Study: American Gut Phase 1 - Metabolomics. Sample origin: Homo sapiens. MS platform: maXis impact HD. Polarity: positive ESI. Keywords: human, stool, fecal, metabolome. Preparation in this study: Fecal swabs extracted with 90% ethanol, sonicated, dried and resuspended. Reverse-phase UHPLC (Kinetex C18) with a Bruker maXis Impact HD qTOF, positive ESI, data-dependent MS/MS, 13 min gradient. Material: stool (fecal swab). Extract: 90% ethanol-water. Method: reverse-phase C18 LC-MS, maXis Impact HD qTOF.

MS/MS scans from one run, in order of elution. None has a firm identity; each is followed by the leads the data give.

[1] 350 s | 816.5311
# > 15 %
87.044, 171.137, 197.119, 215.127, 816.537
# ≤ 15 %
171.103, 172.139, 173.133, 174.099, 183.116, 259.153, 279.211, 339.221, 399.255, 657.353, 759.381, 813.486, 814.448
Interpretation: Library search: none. No formula scored well. By mass alone: 87.044 C4H7O2+.

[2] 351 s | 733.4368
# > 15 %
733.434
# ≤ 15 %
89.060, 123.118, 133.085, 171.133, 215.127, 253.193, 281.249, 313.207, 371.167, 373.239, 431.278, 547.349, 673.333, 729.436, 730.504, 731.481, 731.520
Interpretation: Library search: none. No formula scored well. By mass alone: 89.060 C4H9O2+. Often a marker: 89.060 (polyethylene glycol unit); isomers are possible.

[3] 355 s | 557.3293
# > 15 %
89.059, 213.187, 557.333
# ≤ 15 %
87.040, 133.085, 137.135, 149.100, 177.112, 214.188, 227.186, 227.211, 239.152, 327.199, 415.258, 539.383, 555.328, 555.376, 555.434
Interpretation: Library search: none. No formula scored well. By mass alone: 89.059 C4H9O2+. Often a marker: 89.059 (polyethylene glycol unit); isomers are possible.

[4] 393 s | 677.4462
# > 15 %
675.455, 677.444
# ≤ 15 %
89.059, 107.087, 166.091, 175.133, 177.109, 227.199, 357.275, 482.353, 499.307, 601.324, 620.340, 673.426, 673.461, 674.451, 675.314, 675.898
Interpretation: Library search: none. No formula scored well. By mass alone: 89.059 C4H9O2+. Often a marker: 89.059 (polyethylene glycol unit); isomers are possible.

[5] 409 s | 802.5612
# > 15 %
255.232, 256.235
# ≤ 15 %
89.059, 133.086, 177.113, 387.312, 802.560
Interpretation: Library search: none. No formula scored well. By mass alone: 89.059 C4H9O2+.

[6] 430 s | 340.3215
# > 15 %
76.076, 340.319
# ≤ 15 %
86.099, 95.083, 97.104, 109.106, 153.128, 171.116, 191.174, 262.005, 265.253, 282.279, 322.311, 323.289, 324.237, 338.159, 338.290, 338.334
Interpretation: Likely formula C21H41NO2 ([M+H]+, ion C21H42NO2+).

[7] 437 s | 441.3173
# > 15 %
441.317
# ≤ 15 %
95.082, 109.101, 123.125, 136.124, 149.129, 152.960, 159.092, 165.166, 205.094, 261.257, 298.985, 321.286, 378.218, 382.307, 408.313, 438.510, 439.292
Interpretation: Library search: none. No formula scored well. By mass alone: 109.101 C8H13+.

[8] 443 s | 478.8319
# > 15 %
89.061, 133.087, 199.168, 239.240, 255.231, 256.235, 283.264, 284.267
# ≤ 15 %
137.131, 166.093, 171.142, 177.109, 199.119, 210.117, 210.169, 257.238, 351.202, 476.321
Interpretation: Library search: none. No formula scored well.

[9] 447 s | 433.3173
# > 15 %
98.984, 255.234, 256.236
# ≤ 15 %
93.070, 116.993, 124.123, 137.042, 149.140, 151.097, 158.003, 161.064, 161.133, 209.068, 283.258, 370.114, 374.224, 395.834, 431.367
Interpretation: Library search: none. No formula scored well. By mass alone: 161.133 C12H17+, 149.140 C5H17N4O+, 93.070 C7H9+.

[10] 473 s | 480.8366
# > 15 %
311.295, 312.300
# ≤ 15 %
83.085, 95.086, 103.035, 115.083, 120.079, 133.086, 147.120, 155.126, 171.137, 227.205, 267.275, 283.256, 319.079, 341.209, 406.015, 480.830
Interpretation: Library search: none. No formula scored well. By mass alone: 95.086 C7H11+.

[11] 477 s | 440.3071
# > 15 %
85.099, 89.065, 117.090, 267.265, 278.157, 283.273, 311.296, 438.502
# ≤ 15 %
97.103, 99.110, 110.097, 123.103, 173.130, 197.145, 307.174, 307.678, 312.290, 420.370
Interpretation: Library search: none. No formula scored well. By mass alone: 110.097 C7H12N+.

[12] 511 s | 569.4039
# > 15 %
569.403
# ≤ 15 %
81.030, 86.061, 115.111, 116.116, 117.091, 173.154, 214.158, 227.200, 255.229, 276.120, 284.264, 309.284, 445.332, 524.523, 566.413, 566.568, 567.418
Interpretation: Best ion formula, uncertain: C30H58NaO8+. A better scan would help confirm this.

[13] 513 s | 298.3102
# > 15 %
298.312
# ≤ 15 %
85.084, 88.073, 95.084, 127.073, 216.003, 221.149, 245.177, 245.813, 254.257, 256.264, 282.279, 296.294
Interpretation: Best ion formula, uncertain: C19H40NO+.

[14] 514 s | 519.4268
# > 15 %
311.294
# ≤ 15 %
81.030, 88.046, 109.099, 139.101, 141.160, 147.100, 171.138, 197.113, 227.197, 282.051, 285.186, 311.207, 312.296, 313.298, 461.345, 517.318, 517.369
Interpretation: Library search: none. Candidate ion formulas, none certain: C30H55N4O3+ (58% of fragment height).

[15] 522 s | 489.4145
# > 15 %
133.086, 311.292 [C20H39O2+], 339.324 [C22H43O2+], 340.327, 487.321
# ≤ 15 %
117.090 [C6H13O2+], 127.112 [C8H15O+], 146.109, 149.077, 186.082, 195.094, 207.215, 227.197, 341.328, 342.333, 384.349, 487.359, 487.806
Interpretation: Best ion formula, uncertain: C28H57O6+. Estimated probability 0.64.
Ranked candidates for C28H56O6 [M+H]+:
- CCCCCCCCC=CCCCCCCCCOCCOCCOCCOCCOCCO (0.12)
- none of these (0.88)

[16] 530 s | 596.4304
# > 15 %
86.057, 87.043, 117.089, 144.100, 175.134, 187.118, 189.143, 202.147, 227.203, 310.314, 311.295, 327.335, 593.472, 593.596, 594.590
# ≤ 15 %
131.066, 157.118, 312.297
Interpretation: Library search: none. No formula scored well. By mass alone: 87.043 C4H7O2+.

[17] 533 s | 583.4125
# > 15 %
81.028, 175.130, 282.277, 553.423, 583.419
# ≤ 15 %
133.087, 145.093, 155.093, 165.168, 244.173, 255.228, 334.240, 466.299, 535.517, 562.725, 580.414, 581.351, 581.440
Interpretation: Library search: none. No formula scored well.

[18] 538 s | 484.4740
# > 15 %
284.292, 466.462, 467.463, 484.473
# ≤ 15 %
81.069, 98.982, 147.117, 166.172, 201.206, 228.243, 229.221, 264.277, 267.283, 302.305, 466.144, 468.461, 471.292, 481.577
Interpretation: Likely formula C30H61NO3 ([M+H]+, ion C30H62NO3+).

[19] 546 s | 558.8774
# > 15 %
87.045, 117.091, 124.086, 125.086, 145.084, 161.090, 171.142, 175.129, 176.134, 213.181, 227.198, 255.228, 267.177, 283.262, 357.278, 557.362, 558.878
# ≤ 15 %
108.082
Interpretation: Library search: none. No formula scored well. By mass alone: 124.086 C6H10N3+, 117.091 C6H13O2+, 87.045 C4H7O2+.

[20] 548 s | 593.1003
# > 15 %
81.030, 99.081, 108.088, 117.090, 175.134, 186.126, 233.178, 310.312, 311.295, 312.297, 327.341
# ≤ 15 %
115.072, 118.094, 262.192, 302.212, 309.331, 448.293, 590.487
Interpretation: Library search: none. No formula scored well. By mass alone: 99.081 C6H11O+.

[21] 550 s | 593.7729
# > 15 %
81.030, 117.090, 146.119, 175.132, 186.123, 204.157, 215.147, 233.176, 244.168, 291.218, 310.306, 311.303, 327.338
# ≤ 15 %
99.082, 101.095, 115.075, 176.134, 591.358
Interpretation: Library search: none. No formula scored well.

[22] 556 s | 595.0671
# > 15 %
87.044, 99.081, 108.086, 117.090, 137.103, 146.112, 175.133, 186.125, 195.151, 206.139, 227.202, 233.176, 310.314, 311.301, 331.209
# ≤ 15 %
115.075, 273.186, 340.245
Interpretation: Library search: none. No formula scored well. By mass alone: 99.081 C6H11O+, 87.044 C4H7O2+.

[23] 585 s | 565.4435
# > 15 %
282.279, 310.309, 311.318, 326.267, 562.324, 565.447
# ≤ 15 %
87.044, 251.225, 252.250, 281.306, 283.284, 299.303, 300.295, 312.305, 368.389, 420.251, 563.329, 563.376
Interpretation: Best ion formula, uncertain: C32H62NaO6+. This ion alone may not settle the call.

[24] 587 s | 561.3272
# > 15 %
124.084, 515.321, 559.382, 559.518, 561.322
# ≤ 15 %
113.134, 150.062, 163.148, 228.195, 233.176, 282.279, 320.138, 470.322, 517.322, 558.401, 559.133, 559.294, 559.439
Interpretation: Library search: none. No formula scored well. Mass differences fit CH2O2 to 515.321. By mass alone: 163.148 C12H19+.

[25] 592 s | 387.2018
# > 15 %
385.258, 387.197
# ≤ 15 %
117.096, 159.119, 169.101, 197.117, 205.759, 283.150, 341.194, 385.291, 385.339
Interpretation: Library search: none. No formula scored well. Mass differences fit CH2O2 to 341.194. By mass alone: 169.101 C13H13+.

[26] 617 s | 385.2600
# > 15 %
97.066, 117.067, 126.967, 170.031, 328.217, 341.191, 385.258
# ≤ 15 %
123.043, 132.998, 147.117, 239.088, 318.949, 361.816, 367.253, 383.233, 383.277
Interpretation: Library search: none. No formula scored well. By mass alone: 147.117 C11H15+, 97.066 C6H9O+.
